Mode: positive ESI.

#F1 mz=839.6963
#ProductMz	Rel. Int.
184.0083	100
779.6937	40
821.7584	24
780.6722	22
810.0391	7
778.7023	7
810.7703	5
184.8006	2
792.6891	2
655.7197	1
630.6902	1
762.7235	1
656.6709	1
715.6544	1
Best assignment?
Best ion formula, uncertain: C49H96N2O6P+. A better scan would help confirm this. Retention 23.2 min.

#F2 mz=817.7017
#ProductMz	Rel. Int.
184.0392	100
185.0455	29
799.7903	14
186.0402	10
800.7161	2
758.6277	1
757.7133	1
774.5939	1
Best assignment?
Best ion formula, uncertain: C47H96N2O6P+. The selected precursor is its M+2 isotope peak. Retention 23.4 min.

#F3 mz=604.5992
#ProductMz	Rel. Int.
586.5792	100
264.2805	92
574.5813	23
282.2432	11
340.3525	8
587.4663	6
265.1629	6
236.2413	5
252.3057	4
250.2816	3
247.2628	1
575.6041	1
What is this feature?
Reads as inorganic or metal-containing ion. Estimated probability 0.80. Retention 24.3 min.

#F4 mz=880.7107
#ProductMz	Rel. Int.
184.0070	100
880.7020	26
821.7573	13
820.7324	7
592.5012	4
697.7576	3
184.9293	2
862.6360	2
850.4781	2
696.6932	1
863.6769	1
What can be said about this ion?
Ion formula C52H99NO7P+; adduct and structure open. Likely class: Glycerophospholipids. A better scan would help confirm this. Estimated probability 0.97. Retention 24.1 min.

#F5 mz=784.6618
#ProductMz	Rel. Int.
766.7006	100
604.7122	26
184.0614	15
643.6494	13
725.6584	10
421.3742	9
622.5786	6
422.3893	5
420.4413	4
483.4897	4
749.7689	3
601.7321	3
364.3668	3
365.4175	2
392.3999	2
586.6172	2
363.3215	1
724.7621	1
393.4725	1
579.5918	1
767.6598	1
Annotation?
Best ion formula, uncertain: C46H90NO8+. A better scan would help confirm this. Some main peaks are unassigned, so the spectrum may be mixed. Retention 23.4 min.

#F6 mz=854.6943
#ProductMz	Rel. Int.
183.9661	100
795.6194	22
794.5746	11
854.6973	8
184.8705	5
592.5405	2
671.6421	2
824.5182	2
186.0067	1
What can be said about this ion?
Best ion formula, uncertain: C50H97NO7P+. A better scan would help confirm this. Some main peaks are unassigned, so the spectrum may be mixed. Retention 23.9 min.

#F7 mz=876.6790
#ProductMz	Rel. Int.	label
183.9790	100
311.2562	22	C19H35O3+
526.3499	21
876.6887	20	precursor
590.5150	6
816.6437	4
817.6576	3
601.4647	2
858.7691	2
825.7574	2
795.6667	1
859.7656	1
823.7015	1
542.4463	1
796.7352	1
577.6122	1
603.6671	1
Which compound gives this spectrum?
Probably PC O-44:6, C52H94NO7P, as [M+H]+. A better scan would help confirm this. Estimated probability 0.75. Retention 23.6 min.

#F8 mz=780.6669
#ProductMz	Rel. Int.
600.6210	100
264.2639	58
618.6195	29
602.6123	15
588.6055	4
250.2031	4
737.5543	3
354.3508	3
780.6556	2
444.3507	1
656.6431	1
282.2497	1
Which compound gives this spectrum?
Best ion formula, uncertain: C47H90NO7+. Retention 23.8 min.

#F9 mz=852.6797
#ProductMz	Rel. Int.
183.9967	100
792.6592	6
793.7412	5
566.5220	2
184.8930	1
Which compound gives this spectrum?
Best ion formula, uncertain: C50H95NO7P+. A better scan would help confirm this. Some main peaks are unassigned, so the spectrum may be mixed. Retention 23.8 min.

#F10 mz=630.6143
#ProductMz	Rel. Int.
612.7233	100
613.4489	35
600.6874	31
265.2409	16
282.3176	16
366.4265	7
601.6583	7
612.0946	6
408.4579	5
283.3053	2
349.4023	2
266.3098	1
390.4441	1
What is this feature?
Ion formula C42H80NO2+; adduct and structure open. A better scan would help confirm this. Some main peaks are unassigned, so the spectrum may be mixed. Retention 24.2 min.

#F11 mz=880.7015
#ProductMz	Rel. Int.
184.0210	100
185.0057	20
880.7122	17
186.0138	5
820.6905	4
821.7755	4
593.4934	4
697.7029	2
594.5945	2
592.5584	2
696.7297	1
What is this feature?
Best ion formula, uncertain: C52H97NO7P+. The selected precursor is its M+2 isotope peak. Retention 23.7 min.

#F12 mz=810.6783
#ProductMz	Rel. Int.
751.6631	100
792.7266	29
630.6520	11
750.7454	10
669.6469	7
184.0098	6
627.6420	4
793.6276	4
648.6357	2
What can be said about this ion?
Best ion formula, uncertain: C48H92NO8+. A better scan would help confirm this. Retention 23.3 min.

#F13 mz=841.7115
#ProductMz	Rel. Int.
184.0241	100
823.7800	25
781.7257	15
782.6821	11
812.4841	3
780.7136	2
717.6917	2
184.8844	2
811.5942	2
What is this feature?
Best ion formula, uncertain: C49H98N2O6P+. A better scan would help confirm this. Retention 24.0 min.

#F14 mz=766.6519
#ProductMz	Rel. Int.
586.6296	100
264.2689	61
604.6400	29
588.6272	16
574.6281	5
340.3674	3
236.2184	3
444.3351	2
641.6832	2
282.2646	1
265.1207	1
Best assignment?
Ion formula C46H88NO7+; adduct and structure open. A better scan would help confirm this. Retention 23.4 min.

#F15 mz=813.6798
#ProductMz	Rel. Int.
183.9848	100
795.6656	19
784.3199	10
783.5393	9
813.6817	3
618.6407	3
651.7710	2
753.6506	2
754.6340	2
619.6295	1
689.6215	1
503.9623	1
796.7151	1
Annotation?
Best ion formula, uncertain: C47H94N2O6P+. A better scan would help confirm this. Some main peaks are unassigned, so the spectrum may be mixed. Retention 23.6 min.

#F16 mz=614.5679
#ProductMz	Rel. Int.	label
264.2676	100	C18H34N+
392.3876	75
368.3878	18	C24H50NO+
596.3937	12
133.0854	11
227.2015	9
95.0849	7	C7H11+
97.1008	6	C7H13+
109.1008	6	C8H13+
121.1004	5	C9H13+
597.4002	5
177.1143	4
384.4142	4
93.0700	3
278.2809	3
Best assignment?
Best ion formula, uncertain: C37H76NO5+. Estimated probability 0.57. Retention 24.0 min.

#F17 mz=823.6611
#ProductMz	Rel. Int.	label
640.5994	100
764.5916	46	C43H84NNaO6P+ loss of C3H9N
641.6025	33
765.5948	16
146.9816	15	C2H5NaO4P+
823.6655	4	precursor
600.6069	3
618.6180	2
What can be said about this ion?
Ion C46H93N2NaO6P+, likely [M+Na]+ of C46H93N2O6P; structure open. Likely class: Sphingolipids. Estimated probability 0.90. Retention 23.5 min.

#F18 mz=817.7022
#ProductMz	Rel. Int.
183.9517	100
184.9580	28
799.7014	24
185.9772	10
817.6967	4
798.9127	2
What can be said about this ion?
Best ion formula, uncertain: C47H96N2O6P+. The selected precursor is its M+2 isotope peak. Retention 24.2 min.

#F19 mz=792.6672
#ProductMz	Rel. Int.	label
264.2678	100	C18H34N+
282.2785	12	C18H36NO+
252.2681	12	C17H34N+
265.2712	10
614.6217	5	C42H80NO+
630.6172	3
612.6067	3
600.6069	1
266.2837	1
615.6263	1
283.2817	1
792.6684	1	precursor
253.2718	1
Annotation?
Probably HexCer 42:2;O2, C48H91NO8, as [M+H-H2O]+. Estimated probability 0.82. Retention 23.3 min.

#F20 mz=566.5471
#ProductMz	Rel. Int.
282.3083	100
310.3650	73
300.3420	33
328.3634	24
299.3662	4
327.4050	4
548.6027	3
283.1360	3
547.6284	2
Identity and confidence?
Ion formula C36H72NO3+; adduct and structure open. A better scan would help confirm this. Some main peaks are unassigned, so the spectrum may be mixed. Retention 23.3 min.

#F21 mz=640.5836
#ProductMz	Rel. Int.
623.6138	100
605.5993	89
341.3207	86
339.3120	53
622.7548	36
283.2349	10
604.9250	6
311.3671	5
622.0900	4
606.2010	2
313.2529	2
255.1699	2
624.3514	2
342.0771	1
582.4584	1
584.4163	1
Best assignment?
Best ion formula, uncertain: C39H78NO5+. Some main peaks are unassigned, so the spectrum may be mixed. Retention 24.1 min.

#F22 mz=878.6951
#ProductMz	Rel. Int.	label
183.9911	100	C7H5O4P+•
818.6447	36
819.6449	19	C49H90NO6P+•
878.7007	12	precursor
592.5084	4
817.6135	3
820.8128	3
695.6978	2
184.8394	2
What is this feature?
Ion C52H97NO7P+, likely [M+H]+ of C52H96NO7P; structure open. A better scan would help confirm this. Estimated probability 0.78. Retention 23.9 min.

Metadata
Instrument: LTQ Velos ETD
Method: LC-MS/MS lipidomics positive mode
Run type: pooled QC
Study: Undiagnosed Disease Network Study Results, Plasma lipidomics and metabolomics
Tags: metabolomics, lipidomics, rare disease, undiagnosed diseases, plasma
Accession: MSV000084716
